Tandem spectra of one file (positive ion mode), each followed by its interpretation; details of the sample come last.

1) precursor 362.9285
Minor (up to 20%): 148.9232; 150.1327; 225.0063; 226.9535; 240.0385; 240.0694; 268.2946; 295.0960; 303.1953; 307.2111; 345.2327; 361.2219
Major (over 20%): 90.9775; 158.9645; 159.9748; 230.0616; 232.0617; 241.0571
Likely inorganic or metal-containing ion. A better scan would help confirm this. Confidence 0.78. Retention 782 s.

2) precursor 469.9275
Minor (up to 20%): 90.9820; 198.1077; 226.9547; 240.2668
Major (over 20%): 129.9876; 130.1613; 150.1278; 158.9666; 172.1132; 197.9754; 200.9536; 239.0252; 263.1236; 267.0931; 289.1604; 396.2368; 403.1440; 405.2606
Unassigned. Retention 768 s.

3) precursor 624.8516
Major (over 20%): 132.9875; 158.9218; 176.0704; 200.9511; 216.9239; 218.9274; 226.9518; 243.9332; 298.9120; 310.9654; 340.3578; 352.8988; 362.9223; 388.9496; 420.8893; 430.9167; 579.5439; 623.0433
Likely inorganic or metal-containing ion. Confidence 0.65. Retention 775 s.

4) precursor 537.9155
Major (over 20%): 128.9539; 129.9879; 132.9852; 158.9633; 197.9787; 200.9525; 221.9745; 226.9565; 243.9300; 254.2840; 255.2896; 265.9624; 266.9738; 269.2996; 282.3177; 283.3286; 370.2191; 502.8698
Likely inorganic or metal-containing ion. Confidence 0.65. Retention 770 s.

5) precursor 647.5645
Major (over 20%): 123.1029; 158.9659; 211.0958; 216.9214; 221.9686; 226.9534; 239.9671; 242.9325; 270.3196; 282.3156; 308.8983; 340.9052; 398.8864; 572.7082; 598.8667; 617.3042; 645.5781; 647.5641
Likely inorganic or metal-containing ion. Confidence 0.65. Retention 736 s.

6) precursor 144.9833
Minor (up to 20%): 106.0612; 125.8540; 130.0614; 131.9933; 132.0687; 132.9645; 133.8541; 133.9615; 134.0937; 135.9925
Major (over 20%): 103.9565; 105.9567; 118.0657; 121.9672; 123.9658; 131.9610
Likely inorganic or metal-containing ion. Confidence 0.80. Retention 737 s.

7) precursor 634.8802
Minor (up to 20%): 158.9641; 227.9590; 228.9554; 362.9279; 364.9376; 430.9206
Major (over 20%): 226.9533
Likely inorganic or metal-containing ion. Confidence 0.80. Retention 791 s.

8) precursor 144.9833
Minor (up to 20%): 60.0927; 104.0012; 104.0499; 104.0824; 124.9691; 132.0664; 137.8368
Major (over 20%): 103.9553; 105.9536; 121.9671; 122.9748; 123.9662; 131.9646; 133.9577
Likely inorganic or metal-containing ion. Confidence 0.80. Retention 766 s.

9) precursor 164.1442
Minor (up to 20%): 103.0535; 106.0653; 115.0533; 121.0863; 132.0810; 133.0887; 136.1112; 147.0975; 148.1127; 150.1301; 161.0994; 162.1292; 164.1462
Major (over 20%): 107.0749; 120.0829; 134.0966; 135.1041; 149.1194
C11H18N+; most likely C11H17N as [M+H]+. No structure assigned. A better scan would help confirm this. Confidence 0.81. Retention 788 s.
Assigned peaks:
- 164.1462: C11H18N+ precursor
- 148.1127: C10H14N+ loss of CH4
- 135.1041: C9H13N+•
- 134.0966: C9H12N+ loss of C2H6
- 106.0653: C7H8N+ loss of C4H10

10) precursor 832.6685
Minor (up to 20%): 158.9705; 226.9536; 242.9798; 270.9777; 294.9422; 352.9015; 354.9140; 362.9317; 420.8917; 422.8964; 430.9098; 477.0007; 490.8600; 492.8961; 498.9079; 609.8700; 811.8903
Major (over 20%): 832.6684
The ion is C48H91NNaO8+. This ion alone may not settle the call. Retention 772 s.

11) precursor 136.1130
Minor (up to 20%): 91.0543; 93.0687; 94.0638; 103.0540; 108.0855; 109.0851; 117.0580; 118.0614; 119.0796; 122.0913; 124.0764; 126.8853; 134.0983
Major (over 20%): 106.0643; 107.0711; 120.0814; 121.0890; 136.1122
Tentative composition C9H14N+. This spectrum alone may not be enough to confirm it. Confidence 0.84. Retention 737 s.
Assigned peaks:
- 136.1122: C9H14N+ precursor
- 121.0890: C8H11N+•
- 120.0814: C8H10N+ loss of CH4
- 91.0543: C7H7+ loss of C2H7N

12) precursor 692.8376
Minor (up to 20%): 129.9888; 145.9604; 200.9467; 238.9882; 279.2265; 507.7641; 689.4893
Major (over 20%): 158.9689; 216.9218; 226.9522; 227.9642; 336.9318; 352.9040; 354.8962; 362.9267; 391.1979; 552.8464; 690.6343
Likely inorganic or metal-containing ion. Confidence 0.65. Retention 784 s.

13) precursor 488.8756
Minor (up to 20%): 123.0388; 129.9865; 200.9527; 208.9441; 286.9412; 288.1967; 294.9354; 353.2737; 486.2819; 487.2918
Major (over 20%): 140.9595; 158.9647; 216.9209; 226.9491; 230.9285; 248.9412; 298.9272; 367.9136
Likely inorganic or metal-containing ion. Confidence 0.65. Retention 782 s.

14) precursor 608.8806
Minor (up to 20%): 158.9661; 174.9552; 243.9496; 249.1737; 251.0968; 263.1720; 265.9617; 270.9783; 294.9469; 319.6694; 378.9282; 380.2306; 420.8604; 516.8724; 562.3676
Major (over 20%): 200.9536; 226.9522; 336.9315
Likely inorganic or metal-containing ion. Confidence 0.65. Retention 786 s.

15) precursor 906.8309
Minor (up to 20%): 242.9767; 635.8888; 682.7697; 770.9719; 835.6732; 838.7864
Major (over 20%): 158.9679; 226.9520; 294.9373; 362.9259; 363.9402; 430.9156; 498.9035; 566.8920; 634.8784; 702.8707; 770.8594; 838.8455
Reads as salt cluster ion (C13H13O26Na14+). Confidence 0.70. Retention 791 s.

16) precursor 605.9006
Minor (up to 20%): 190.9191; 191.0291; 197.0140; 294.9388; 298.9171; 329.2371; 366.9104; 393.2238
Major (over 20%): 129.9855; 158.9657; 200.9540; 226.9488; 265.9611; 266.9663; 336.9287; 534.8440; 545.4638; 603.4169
Likely inorganic or metal-containing ion. Confidence 0.65. Retention 743 s.

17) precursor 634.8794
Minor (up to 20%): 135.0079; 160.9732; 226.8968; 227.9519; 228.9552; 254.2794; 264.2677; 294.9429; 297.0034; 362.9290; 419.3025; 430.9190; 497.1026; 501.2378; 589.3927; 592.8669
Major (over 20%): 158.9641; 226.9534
Likely inorganic or metal-containing ion. Confidence 0.80. Retention 765 s.

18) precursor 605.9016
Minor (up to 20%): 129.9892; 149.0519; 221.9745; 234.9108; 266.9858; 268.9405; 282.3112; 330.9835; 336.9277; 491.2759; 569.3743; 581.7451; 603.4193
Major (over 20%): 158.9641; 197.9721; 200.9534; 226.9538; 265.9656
Likely inorganic or metal-containing ion. Confidence 0.65. Retention 767 s.

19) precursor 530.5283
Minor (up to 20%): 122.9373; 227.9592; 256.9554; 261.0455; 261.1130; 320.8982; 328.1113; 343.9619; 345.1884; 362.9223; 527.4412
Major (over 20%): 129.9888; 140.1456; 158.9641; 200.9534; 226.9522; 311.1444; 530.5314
Likely inorganic or metal-containing ion. Confidence 0.65. Retention 752 s.

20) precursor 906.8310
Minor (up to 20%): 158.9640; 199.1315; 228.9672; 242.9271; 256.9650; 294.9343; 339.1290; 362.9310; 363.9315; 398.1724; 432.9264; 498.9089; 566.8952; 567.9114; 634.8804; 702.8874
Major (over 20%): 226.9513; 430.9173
Reads as salt cluster ion (C13H13O26Na14+). A better scan would help confirm this. Confidence 0.88. Retention 763 s.

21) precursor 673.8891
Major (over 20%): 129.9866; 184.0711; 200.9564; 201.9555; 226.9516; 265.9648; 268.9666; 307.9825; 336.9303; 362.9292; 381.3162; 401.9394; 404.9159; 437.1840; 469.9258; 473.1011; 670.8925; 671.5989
Likely inorganic or metal-containing ion. Confidence 0.65. Retention 742 s.

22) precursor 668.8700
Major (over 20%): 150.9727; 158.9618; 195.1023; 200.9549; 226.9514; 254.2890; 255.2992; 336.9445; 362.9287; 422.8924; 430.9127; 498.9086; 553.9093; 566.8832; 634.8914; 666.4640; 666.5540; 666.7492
Likely inorganic or metal-containing ion. Confidence 0.65. Retention 745 s.

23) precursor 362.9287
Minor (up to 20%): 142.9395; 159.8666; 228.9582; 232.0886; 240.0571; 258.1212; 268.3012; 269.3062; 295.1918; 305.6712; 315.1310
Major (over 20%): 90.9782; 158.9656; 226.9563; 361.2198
Likely inorganic or metal-containing ion. A better scan would help confirm this. Confidence 0.78. Retention 750 s.

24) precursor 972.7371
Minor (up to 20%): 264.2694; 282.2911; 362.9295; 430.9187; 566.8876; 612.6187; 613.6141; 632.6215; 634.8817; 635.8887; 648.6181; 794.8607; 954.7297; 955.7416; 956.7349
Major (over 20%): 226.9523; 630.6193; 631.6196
A weak lead: Hex2Cer 42:2;O2, C54H101NO13, [M+H]+. Confidence 0.58. Retention 751 s.
Assigned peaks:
- 955.7416: C54H101NO12+•
- 954.7297: C54H100NO12+ loss of H2O
- 630.6193: C42H80NO2+
- 613.6141: C39H81O4+
- 264.2694: C18H34N+

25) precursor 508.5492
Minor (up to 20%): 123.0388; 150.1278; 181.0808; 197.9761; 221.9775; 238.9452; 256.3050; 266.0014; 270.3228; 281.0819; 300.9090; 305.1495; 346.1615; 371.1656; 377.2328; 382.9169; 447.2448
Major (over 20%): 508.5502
Tentative composition C34H70NO+. A better scan would help confirm this. Retention 761 s.

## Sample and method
Sample origin: Homo sapiens
Instrument: maXis
Preparation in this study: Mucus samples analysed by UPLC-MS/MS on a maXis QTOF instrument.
Run details: material: sinus mucus
Data set: CF sinusitis samples
